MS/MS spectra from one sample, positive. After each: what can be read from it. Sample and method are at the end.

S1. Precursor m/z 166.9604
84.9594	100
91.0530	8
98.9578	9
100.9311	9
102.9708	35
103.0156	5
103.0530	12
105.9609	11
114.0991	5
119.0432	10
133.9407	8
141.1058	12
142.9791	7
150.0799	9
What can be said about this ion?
Likely inorganic or metal-containing ion. Confidence 0.65. Retention 1.9 min.

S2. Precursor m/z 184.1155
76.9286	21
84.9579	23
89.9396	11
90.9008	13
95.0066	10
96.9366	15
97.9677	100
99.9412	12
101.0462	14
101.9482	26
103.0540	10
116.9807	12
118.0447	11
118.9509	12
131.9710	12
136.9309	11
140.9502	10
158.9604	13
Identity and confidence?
No confident match or formula. Retention 3.3 min.

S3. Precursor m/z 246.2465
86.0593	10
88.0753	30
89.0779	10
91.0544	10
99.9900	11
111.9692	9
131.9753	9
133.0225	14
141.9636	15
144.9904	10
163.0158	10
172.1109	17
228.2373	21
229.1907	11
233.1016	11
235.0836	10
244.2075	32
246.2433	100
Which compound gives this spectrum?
No annotation. Retention 3.7 min.

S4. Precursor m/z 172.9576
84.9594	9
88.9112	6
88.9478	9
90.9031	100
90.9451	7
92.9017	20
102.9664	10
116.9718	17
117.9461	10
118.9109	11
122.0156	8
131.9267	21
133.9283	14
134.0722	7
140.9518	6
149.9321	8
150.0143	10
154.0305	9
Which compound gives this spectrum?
Likely inorganic or metal-containing ion. Confidence 0.80. Retention 6.0 min.

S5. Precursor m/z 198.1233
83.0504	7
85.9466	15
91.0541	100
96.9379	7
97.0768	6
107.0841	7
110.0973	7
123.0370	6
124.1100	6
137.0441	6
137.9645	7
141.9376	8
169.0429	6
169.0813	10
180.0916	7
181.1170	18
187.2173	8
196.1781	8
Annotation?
Small ions: 110.0973 C7H12N+, 97.0768 C5H9N2+, 91.0541 C7H7+. Often a marker: 91.0541 (benzyl or tropylium); isomers are possible. Retention 6.9 min.

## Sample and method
MS platform: maXis
Study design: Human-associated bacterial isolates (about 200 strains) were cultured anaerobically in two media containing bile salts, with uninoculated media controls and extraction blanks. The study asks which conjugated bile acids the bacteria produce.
Run type: blank
Method: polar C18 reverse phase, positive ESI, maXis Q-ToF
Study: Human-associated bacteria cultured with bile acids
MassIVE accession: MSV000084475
